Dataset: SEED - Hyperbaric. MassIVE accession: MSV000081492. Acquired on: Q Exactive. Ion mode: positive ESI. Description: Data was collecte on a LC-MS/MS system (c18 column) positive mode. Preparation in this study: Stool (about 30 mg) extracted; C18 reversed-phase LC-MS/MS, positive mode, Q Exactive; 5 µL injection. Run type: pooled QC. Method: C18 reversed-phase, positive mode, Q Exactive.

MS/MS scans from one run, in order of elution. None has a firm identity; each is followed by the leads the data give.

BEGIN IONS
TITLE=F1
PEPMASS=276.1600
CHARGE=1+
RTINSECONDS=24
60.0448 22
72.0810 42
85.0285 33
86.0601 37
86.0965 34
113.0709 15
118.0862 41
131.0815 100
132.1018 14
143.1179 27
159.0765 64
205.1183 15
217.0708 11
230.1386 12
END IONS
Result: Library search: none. No confident formula. By mass alone: 143.1179 C7H15N2O+, 118.0862 C5H12NO2+, 113.0709 C5H9N2O+, 86.0965 C5H12N+, 86.0601 C4H8NO+, 85.0285 C4H5O2+, 72.0810 C4H10N+, 60.0448 C2H6NO+. Commonly read as 86.0965 (leucine or isoleucine immonium), though other structures fit.

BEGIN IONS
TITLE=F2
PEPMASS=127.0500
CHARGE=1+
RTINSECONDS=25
56.9652 4
82.0288 2 C4H4NO+
82.0652 3
84.0445 9 C4H6NO+
84.0808 5
84.9598 22
86.0601 4
86.0965 2
102.9702 5
109.0284 3
109.0396 7 C5H5N2O+
110.0236 29 C5H4NO2+
120.9808 3
127.0501 100 C5H7N2O2+ (precursor)
END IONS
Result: [M+H]+ of C5H6N2O2, probably Thymine, Cc1cnc(O)nc1O. Likely class: Diazines. Estimated probability 0.85.
Ranked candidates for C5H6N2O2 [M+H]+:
- Thymine, Cc1cnc(O)nc1O: 0.85
- not listed: 0.15

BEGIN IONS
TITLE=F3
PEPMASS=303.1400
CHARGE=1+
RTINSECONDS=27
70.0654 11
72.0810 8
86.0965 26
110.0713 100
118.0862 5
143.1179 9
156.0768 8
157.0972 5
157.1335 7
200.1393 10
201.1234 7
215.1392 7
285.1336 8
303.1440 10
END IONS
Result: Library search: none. No confident formula. By mass alone: 156.0768 C6H10N3O2+, 110.0713 C5H8N3+, 86.0965 C5H12N+, 72.0810 C4H10N+, 70.0654 C4H8N+. Commonly read as 110.0713 (histidine immonium), 86.0965 (leucine or isoleucine immonium), though other structures fit.

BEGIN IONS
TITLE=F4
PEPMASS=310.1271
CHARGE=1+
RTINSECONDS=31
70.0654 86 C4H8N+
84.0444 30 C4H6NO+
84.0808 26 C5H10N+
86.0965 23 C5H12N+
116.0706 25 C5H10NO2+
120.0807 45 C8H10N+
126.0548 25 C6H8NO2+
136.0757 63 C8H10NO+
165.0546 55 C9H9O3+
182.0811 58 C9H12NO3+
213.1234 100
247.1077 20
264.1226 23 C14H18NO4+
292.1187 31 C15H18NO5+
END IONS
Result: Ion formula probably C15H20NO6+. Estimated probability 0.78.

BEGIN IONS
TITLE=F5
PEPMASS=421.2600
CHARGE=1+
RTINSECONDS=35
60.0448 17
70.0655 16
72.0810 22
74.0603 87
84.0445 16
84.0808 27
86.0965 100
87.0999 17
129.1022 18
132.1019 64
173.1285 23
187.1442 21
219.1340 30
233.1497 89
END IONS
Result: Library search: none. No confident formula. By mass alone: 173.1285 C8H17N2O2+, 132.1019 C6H14NO2+, 129.1022 C6H13N2O+, 86.0965 C5H12N+, 84.0808 C5H10N+, 84.0445 C4H6NO+, 74.0603 C3H8NO+, 72.0810 C4H10N+, 70.0655 C4H8N+, 60.0448 C2H6NO+. Commonly read as 86.0965 (leucine or isoleucine immonium), 84.0808 (lysine or pipecolate immonium), 84.0445 (glutamate or glutamine fragment), though other structures fit.

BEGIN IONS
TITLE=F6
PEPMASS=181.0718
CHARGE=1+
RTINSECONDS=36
70.0654 2 C4H8N+
84.0809 5
108.0443 18 C6H6NO+
110.0713 4 C5H8N3+
110.0963 3
111.9683 3
135.0663 3 C6H7N4+
136.0759 3
137.0822 6 C6H9N4+
138.0663 7 C6H8N3O+
138.0914 14
140.0704 3
163.0618 2 C7H7N4O+
181.0720 100 C7H9N4O2+ (precursor)
END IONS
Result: [M+H]+ of C7H8N4O2; best candidate, uncertain: Theobromine, Cn1cnc2c1c(=O)[nH]c(=O)n2C. Estimated probability 0.58.
Ranked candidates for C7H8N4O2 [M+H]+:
- Theobromine, Cn1cnc2c1c(=O)[nH]c(=O)n2C: 0.58
- Paraxanthine, Cn1c(O)nc2ncn(C)c2c1=O: 0.10
- Cn1c(O)nc2c1cnc(=O)n2C (in silico): 0.03
- not listed: 0.29

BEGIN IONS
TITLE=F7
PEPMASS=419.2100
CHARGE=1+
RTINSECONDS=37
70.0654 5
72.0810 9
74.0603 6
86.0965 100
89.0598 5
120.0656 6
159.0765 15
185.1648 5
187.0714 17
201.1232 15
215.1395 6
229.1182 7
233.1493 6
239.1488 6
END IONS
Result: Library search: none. No confident formula. By mass alone: 159.0765 C6H11N2O3+, 120.0656 C4H10NO3+, 86.0965 C5H12N+, 74.0603 C3H8NO+, 72.0810 C4H10N+, 70.0654 C4H8N+. Commonly read as 86.0965 (leucine or isoleucine immonium), though other structures fit.

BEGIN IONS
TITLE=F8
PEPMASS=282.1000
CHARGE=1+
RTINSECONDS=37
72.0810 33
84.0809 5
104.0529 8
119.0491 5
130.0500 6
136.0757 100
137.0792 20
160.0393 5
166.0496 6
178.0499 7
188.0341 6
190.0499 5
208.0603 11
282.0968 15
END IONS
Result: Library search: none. Tentative formulas, best first: C12H17N3O3P+ 0.77. If right, neutral C12H16N3O3P, [M+H]+. Assuming C12H17N3O3P+: main product ions: 84.0809 C5H10N+, 72.0810 C4H10N+.

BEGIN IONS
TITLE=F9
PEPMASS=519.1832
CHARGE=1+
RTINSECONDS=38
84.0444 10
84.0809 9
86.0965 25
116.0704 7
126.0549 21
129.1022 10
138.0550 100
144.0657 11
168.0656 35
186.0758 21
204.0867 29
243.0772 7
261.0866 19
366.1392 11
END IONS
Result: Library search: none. Tentative formulas, best first: C21H31N2O13+ 0.22. By mass alone: 168.0656 C8H10NO3+, 144.0657 C6H10NO3+, 138.0550 C7H8NO2+, 129.1022 C6H13N2O+, 126.0549 C6H8NO2+, 116.0704 C5H10NO2+, 86.0965 C5H12N+, 84.0809 C5H10N+, 84.0444 C4H6NO+. Commonly read as 86.0965 (leucine or isoleucine immonium), though other structures fit.

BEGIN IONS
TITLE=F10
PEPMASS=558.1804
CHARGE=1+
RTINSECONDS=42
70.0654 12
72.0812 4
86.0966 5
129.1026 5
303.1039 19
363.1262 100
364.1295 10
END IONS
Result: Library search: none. No confident formula. By mass alone: 129.1026 C6H13N2O+, 70.0654 C4H8N+.

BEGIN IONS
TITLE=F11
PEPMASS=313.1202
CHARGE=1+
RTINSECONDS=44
56.0499 6 C3H6N+
70.0654 17 C4H8N+
72.0810 5 C4H10N+
74.0966 6 C4H12N+
104.0529 14 C4H10NS+
110.0713 8
119.0492 7 C8H7O+
136.0757 100 C8H10NO+
150.0583 9 C5H12NO2S+
169.1338 8 C9H17N2O+
199.0689 10
213.1235 5 C10H17N2O3+
276.1231 5
294.1329 6
END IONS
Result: [M+H]+ of C14H20N2O4S; a weak lead is Methionyl-tyrosine, CSCCC(N)C(=O)NC(Cc1ccc(O)cc1)C(=O)O or something close to it. Likely class: Carboxylic acids and derivatives. Estimated probability 0.68.
Ranked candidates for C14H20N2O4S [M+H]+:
- Methionyl-tyrosine, CSCCC(N)C(=O)NC(Cc1ccc(O)cc1)C(=O)O: 0.68
- Tyr-Met, CSCCC(NC(=O)C(N)Cc1ccc(O)cc1)C(=O)O: 0.03
- not listed: 0.29

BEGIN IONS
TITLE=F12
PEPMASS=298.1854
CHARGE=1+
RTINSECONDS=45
70.0654 100
74.0603 29
84.0445 21
84.0809 32
86.0966 20
89.0597 20 C4H9O2+
103.0390 36 C4H7O3+
110.0712 37
120.0809 59
121.0851 16
129.1021 25
133.0858 21 C6H13O3+
207.1229 22 C9H19O5+
253.1284 43 C10H21O7+
END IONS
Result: Composition C12H28NO7+; not identified further. This scan alone may not settle the call. Estimated probability 0.95.

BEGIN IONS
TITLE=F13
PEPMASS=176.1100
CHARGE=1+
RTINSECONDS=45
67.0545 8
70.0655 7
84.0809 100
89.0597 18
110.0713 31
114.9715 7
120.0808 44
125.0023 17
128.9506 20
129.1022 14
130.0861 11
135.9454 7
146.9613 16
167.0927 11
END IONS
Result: C8H18NOS+; most likely C8H17NOS as [M+H]+. No structure assigned. Some main peaks are unassigned, so the spectrum may be mixed.

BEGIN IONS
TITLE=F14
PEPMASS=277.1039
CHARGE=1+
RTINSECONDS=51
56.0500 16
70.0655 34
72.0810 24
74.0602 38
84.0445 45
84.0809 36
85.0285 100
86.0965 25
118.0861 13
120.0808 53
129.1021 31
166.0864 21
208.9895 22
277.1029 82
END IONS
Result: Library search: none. Tentative formulas, best first: C11H13N6O3+ 0.27; C11H21N2O2S2+ 0.15. By mass alone: 129.1021 C6H13N2O+, 118.0861 C5H12NO2+, 86.0965 C5H12N+, 85.0285 C4H5O2+, 84.0809 C5H10N+, 84.0445 C4H6NO+, 74.0602 C3H8NO+, 72.0810 C4H10N+, 70.0655 C4H8N+, 56.0500 C3H6N+. Commonly read as 86.0965 (leucine or isoleucine immonium), 84.0809 (lysine or pipecolate immonium), 84.0445 (glutamate or glutamine fragment), though other structures fit.

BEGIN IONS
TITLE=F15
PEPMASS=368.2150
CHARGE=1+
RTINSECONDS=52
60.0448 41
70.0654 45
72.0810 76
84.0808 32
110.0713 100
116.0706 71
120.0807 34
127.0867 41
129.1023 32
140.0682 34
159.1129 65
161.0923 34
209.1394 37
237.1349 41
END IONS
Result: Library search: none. No confident formula. By mass alone: 161.0923 C6H13N2O3+, 159.1129 C7H15N2O2+, 129.1023 C6H13N2O+, 127.0867 C6H11N2O+, 120.0807 C8H10N+, 116.0706 C5H10NO2+, 110.0713 C5H8N3+, 84.0808 C5H10N+, 72.0810 C4H10N+, 70.0654 C4H8N+, 60.0448 C2H6NO+. Commonly read as 120.0807 (phenylalanine immonium), 110.0713 (histidine immonium), 84.0808 (lysine or pipecolate immonium), though other structures fit.

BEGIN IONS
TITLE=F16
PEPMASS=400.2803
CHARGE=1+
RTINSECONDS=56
70.0654 16 C4H8N+
72.0810 5 C4H10N+
84.0809 4 C5H10N+
86.0965 32 C5H12N+
110.0713 10 C5H8N3+
116.0706 69 C5H10NO2+
137.0961 7 C9H13O+
154.1226 30 C9H16NO+
156.0769 13 C6H10N3O2+
172.1332 100 C9H18NO2+
173.1371 5
187.1074 4 C8H15N2O3+
229.1546 60 C11H21N2O3+
230.1580 4
END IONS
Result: Ion formula probably C20H38N3O5+. Likely class: Carboxylic acids and derivatives. Estimated probability 0.56.
Ranked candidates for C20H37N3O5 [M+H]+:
- CC(C)(C)OC(=O)C(N)CCCC(N)C(=O)N1CCCC1C(=O)OC(C)(C)C: 0.06
- CC(C)(C)OC(=O)NCCCCC(N)C(=O)N1CCCC1C(=O)OC(C)(C)C: 0.04
- not listed: 0.90

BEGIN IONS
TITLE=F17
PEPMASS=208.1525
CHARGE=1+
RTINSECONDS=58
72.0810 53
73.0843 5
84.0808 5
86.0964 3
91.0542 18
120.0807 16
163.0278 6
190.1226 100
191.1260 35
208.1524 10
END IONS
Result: C12H19N2O+; most likely C12H18N2O as [M+H]+. No structure assigned. Likely class: Benzene and substituted derivatives. What was isolated is the M+1 isotope of that ion. Estimated probability 0.93.

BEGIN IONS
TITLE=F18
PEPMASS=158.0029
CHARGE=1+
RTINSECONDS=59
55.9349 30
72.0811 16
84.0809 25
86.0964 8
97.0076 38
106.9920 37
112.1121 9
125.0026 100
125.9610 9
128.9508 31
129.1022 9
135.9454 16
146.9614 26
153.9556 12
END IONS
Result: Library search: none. No confident formula.

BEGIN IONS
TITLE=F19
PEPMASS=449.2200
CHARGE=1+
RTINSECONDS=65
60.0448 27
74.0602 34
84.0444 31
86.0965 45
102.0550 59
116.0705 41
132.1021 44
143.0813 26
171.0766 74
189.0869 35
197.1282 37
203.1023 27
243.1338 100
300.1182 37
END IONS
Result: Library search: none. No confident formula. By mass alone: 171.0766 C7H11N2O3+, 143.0813 C6H11N2O2+, 132.1021 C6H14NO2+, 116.0705 C5H10NO2+, 102.0550 C4H8NO2+, 86.0965 C5H12N+, 84.0444 C4H6NO+, 74.0602 C3H8NO+, 60.0448 C2H6NO+. Commonly read as 86.0965 (leucine or isoleucine immonium), 84.0444 (glutamate or glutamine fragment), though other structures fit.

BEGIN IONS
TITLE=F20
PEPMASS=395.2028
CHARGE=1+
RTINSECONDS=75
70.0653 20 C4H8N+
72.0810 33 C4H10N+
74.0603 57 C3H8NO+
84.0810 21 C5H10N+
86.0965 47 C5H12N+
98.0601 31 C5H8NO+
116.0705 55 C5H10NO2+
120.0808 100 C8H10N+
129.1021 21 C6H13N2O+
132.1020 34 C6H14NO2+
136.0757 53 C8H10NO+
233.1500 50 C10H21N2O4+
257.1498 34 C12H21N2O4+
275.1595 42 C12H23N2O5+
END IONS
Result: Ion formula probably C16H31N2O9+. Estimated probability 0.54.

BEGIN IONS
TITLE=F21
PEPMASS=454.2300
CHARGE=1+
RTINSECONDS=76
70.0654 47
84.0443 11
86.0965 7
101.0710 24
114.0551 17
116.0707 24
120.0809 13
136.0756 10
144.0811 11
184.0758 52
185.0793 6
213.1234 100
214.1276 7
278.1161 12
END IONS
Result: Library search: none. No confident formula. By mass alone: 144.0811 C10H10N+, 120.0809 C8H10N+, 116.0707 C5H10NO2+, 114.0551 C5H8NO2+, 101.0710 C4H9N2O+, 86.0965 C5H12N+, 84.0443 C4H6NO+, 70.0654 C4H8N+. Commonly read as 70.0654 (proline immonium), though other structures fit.

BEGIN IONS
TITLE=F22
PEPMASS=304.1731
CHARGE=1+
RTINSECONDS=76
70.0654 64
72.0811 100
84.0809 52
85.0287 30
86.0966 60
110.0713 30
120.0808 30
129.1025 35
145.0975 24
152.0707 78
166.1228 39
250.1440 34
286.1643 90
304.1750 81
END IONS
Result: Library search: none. No confident formula. By mass alone: 166.1228 C10H16NO+, 145.0975 C6H13N2O2+, 129.1025 C6H13N2O+, 120.0808 C8H10N+, 110.0713 C5H8N3+, 86.0966 C5H12N+, 85.0287 C4H5O2+, 84.0809 C5H10N+, 72.0811 C4H10N+, 70.0654 C4H8N+. Commonly read as 120.0808 (phenylalanine immonium), 110.0713 (histidine immonium), 86.0966 (leucine or isoleucine immonium), though other structures fit.

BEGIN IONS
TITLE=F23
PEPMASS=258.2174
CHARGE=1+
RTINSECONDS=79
70.0654 22 C4H8N+
72.0810 31 C4H10N+
84.0807 29 C5H10N+
86.0965 100 C5H12N+
103.1229 29 C5H15N2+
128.1069 27 C7H14NO+
129.1020 17 C6H13N2O+
159.1492 15 C8H19N2O+
192.0323 19
210.0438 70
228.0543 12
236.0226 25
254.0332 43
258.2171 48 C13H28N3O2+ (precursor)
END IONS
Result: C13H28N3O2+; most likely C13H27N3O2 as [M+H]+. No structure assigned. Likely class: Carboxylic acids and derivatives. This scan alone may not settle the call. Estimated probability 0.81.
Ranked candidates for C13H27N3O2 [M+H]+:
- CC(=O)NC(CC(C)C)C(=O)NCCCCCN (in silico): 0.08
- CCC(C)C(NC(C)=O)C(=O)NCCCCCN (in silico): 0.06
- not listed: 0.86

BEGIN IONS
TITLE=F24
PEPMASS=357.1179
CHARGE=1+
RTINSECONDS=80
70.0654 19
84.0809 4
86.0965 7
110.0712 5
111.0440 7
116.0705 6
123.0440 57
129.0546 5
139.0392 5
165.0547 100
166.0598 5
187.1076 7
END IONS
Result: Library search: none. No confident formula. By mass alone: 139.0392 C7H7O3+, 123.0440 C7H7O2+, 116.0705 C5H10NO2+, 111.0440 C6H7O2+, 86.0965 C5H12N+, 70.0654 C4H8N+. Commonly read as 70.0654 (proline immonium), though other structures fit.

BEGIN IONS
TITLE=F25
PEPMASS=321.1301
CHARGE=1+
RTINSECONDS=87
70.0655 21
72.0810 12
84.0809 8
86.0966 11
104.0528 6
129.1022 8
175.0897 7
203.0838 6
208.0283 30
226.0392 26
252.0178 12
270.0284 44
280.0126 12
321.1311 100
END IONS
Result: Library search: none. No confident formula. By mass alone: 129.1022 C6H13N2O+, 86.0966 C5H12N+, 84.0809 C5H10N+, 72.0810 C4H10N+, 70.0655 C4H8N+. Commonly read as 86.0966 (leucine or isoleucine immonium), 84.0809 (lysine or pipecolate immonium), 70.0655 (proline immonium), though other structures fit.

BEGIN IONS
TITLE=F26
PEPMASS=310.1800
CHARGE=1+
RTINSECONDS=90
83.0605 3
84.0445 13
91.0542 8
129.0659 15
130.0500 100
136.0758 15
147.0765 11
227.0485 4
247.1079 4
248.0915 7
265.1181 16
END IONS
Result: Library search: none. No confident formula. By mass alone: 147.0765 C5H11N2O3+, 136.0758 C8H10NO+, 91.0542 C7H7+, 84.0445 C4H6NO+. Commonly read as 136.0758 (tyrosine immonium), though other structures fit.

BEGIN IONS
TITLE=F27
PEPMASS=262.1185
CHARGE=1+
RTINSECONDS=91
56.0500 15 C3H6N+
85.0397 14 C3H5N2O+
104.0529 48
116.0707 13 C5H10NO2+
120.0808 13 C8H10N+
130.0652 17 C9H8N+
132.0807 31 C9H10N+
146.0601 17 C9H8NO+
159.0920 9 C10H11N2+
188.0707 100 C11H10NO2+
205.0973 28 C11H13N2O2+
216.1133 25 C12H14N3O+
244.1083 9 C13H14N3O2+
262.1180 11 C13H16N3O3+ (precursor)
END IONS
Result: [M+H]+ of C13H15N3O3; a weak lead is Glycyl-tryptophan, NCC(=O)NC(Cc1c[nH]c2ccccc12)C(=O)O or something close to it. Likely class: Carboxylic acids and derivatives. Estimated probability 0.69.
Ranked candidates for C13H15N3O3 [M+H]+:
- Glycyl-tryptophan, NCC(=O)NC(Cc1c[nH]c2ccccc12)C(=O)O: 0.69
- not listed: 0.31

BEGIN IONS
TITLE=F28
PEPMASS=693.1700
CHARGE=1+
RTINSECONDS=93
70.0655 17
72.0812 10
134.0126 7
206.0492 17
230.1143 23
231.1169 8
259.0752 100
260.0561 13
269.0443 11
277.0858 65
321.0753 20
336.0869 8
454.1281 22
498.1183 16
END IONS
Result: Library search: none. No confident formula. By mass alone: 72.0812 C4H10N+, 70.0655 C4H8N+. Commonly read as 70.0655 (proline immonium), though other structures fit.

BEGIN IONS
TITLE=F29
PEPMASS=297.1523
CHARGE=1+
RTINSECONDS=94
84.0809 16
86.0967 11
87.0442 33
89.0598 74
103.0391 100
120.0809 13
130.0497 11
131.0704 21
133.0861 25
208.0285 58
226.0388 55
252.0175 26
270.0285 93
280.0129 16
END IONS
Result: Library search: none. No confident formula. By mass alone: 133.0861 C6H13O3+, 131.0704 C6H11O3+, 130.0497 C5H8NO3+, 103.0391 C4H7O3+, 89.0598 C4H9O2+, 87.0442 C4H7O2+, 86.0967 C5H12N+, 84.0809 C5H10N+. Commonly read as 133.0861 (polyethylene glycol unit), 89.0598 (polyethylene glycol unit), 84.0809 (lysine or pipecolate immonium), though other structures fit.
